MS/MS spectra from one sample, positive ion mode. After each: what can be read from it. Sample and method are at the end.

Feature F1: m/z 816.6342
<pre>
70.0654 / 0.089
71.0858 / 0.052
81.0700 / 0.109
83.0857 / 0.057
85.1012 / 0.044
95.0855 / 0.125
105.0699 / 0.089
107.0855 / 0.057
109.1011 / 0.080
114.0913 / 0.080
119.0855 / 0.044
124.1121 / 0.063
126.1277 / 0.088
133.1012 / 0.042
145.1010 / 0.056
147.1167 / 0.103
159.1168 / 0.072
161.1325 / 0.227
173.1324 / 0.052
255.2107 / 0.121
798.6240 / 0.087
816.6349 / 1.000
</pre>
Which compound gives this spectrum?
Ion formula probably C49H86NO8+. (p = 0.69). Elutes at 648 s.
Assigned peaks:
m/z 70.0654 C4H8N+
m/z 71.0858 C5H11+
m/z 81.0700 C6H9+
m/z 83.0857 C6H11+
m/z 85.1012 C6H13+
m/z 95.0855 C7H11+
m/z 105.0699 C8H9+
m/z 107.0855 C8H11+
m/z 109.1011 C8H13+
m/z 114.0913 C6H12NO+
m/z 119.0855 C9H11+
m/z 124.1121 C8H14N+
m/z 126.1277 C8H16N+
m/z 133.1012 C10H13+
m/z 145.1010 C11H13+
m/z 147.1167 C11H15+
m/z 159.1168 C12H15+
m/z 161.1325 C12H17+
m/z 173.1324 C13H17+
m/z 255.2107 C19H27+
m/z 798.6240 C49H84NO7+ (H2O lost)
m/z 816.6349 precursor

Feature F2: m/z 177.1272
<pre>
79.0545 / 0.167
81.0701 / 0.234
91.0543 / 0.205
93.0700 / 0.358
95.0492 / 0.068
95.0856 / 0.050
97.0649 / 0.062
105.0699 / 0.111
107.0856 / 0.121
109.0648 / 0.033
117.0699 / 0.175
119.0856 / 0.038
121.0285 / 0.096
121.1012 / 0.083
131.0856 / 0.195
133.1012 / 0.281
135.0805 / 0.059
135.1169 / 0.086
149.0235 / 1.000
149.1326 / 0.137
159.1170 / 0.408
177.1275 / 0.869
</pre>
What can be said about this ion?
Composition C12H17O+; not identified further. (p = 1.00). Elutes at 654 s.
Assigned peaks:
m/z 79.0545 C6H7+ (C6H10O lost)
m/z 81.0701 C6H9+ (C6H8O lost)
m/z 91.0543 C7H7+ (C5H10O lost)
m/z 93.0700 C7H9+ (C5H8O lost)
m/z 95.0492 C6H7O+ (C6H10 lost)
m/z 95.0856 C7H11+ (C5H6O lost)
m/z 97.0649 C6H9O+ (C6H8 lost)
m/z 105.0699 C8H9+ (C4H8O lost)
m/z 107.0856 C8H11+ (C4H6O lost)
m/z 117.0699 C9H9+ (C3H8O lost)
m/z 121.1012 C9H13+ (C3H4O lost)
m/z 131.0856 C10H11+ (C2H6O lost)
m/z 133.1012 C10H13+ (C2H4O lost)
m/z 135.0805 C9H11O+ (C3H6 lost)
m/z 135.1169 C10H15+ (C2H2O lost)
m/z 149.1326 C11H17+ (CO lost)
m/z 159.1170 C12H15+ (H2O lost)
m/z 177.1275 precursor

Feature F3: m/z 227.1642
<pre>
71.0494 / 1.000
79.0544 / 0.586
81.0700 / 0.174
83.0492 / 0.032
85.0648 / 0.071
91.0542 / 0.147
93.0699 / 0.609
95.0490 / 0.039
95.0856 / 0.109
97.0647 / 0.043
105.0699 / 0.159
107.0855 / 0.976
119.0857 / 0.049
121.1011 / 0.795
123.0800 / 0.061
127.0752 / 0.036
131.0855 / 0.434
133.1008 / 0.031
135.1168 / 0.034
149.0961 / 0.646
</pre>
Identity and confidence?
Likely formula C13H22O3 ([M+H]+, ion C13H23O3+). (p = 0.86). Elutes at 658 s.
Assigned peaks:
m/z 71.0494 C4H7O+
m/z 79.0544 C6H7+
m/z 81.0700 C6H9+
m/z 85.0648 C5H9O+
m/z 91.0542 C7H7+
m/z 93.0699 C7H9+
m/z 95.0856 C7H11+
m/z 97.0647 C6H9O+
m/z 105.0699 C8H9+
m/z 107.0855 C8H11+
m/z 119.0857 C9H11+
m/z 121.1011 C9H13+
m/z 123.0800 C8H11O+
m/z 131.0855 C10H11+ (C3H12O3 lost)
m/z 149.0961 C10H13O+ (C3H10O2 lost)

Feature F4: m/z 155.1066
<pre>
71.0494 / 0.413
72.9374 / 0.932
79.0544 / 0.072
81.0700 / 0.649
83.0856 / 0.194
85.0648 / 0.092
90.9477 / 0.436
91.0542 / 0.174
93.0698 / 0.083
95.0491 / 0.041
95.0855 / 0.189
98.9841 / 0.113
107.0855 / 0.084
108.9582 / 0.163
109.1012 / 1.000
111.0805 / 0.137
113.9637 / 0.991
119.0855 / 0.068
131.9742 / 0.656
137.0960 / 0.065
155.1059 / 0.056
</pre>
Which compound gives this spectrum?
Likely formula C9H14O2 ([M+H]+, ion C9H15O2+). Much of the strong signal is not assigned to this ion. Elutes at 651 s.

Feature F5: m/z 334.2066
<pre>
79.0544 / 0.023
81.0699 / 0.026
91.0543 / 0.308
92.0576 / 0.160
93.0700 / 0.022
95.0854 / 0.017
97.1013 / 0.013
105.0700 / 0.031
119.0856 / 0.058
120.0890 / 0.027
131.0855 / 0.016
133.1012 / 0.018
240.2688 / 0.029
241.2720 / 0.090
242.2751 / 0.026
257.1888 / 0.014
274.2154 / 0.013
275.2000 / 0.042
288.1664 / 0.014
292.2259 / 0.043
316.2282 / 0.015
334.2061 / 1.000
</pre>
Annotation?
Likely formula C18H30O4 ([M+Na]+, ion C18H30NaO4+). The selected precursor is its M+1 isotope peak. (p = 0.91). Elutes at 654 s.

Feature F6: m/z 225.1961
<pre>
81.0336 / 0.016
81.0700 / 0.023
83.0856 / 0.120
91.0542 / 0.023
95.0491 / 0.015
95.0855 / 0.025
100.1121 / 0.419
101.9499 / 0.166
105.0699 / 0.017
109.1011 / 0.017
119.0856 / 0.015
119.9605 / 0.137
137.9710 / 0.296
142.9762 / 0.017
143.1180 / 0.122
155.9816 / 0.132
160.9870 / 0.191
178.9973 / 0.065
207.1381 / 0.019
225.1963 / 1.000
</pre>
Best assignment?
[M+H]+ of C13H24N2O, probably Dicyclohexylurea, O=C(NC1CCCCC1)NC1CCCCC1. Elutes at 656 s.

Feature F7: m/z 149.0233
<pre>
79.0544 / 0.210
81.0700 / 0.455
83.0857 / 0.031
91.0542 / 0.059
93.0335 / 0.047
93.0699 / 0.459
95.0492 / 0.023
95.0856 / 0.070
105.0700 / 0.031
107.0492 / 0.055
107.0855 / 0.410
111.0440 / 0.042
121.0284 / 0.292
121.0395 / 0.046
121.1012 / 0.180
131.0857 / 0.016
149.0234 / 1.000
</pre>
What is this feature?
Composition C8H5O3+; not identified further. Elutes at 655 s.

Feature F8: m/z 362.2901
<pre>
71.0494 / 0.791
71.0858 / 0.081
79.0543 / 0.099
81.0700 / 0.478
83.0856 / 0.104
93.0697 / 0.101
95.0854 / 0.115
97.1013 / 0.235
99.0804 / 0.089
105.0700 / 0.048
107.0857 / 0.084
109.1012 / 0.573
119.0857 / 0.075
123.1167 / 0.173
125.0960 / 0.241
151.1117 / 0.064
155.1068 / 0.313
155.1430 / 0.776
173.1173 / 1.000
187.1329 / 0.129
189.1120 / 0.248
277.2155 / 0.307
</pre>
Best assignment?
A weak lead: FA 19:1;O3, C19H36O5, [M+NH4]+. (p = 0.64). Elutes at 646 s.
Assigned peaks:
m/z 71.0494 C4H7O+
m/z 71.0858 C5H11+
m/z 79.0543 C6H7+
m/z 81.0700 C6H9+
m/z 83.0856 C6H11+
m/z 93.0697 C7H9+
m/z 95.0854 C7H11+
m/z 97.1013 C7H13+
m/z 99.0804 C6H11O+
m/z 105.0700 C8H9+
m/z 107.0857 C8H11+
m/z 109.1012 C8H13+
m/z 119.0857 C9H11+
m/z 123.1167 C9H15+
m/z 125.0960 C8H13O+
m/z 151.1117 C10H15O+
m/z 155.1068 C9H15O2+
m/z 155.1430 C10H19O+
m/z 173.1173 C9H17O3+
m/z 187.1329 C10H19O3+
m/z 189.1120 C9H17O4+
m/z 277.2155 C18H29O2+ (CH11NO3 lost)

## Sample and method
Organism or sample type: Solanum lycopersicum
MS platform: Q Exactive
Time: 1 days post planting
Extract: methanol-water (1:1)
Material: Seedling
Method: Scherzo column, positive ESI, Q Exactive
Project: Tomato Endophyte Positive Mode
MassIVE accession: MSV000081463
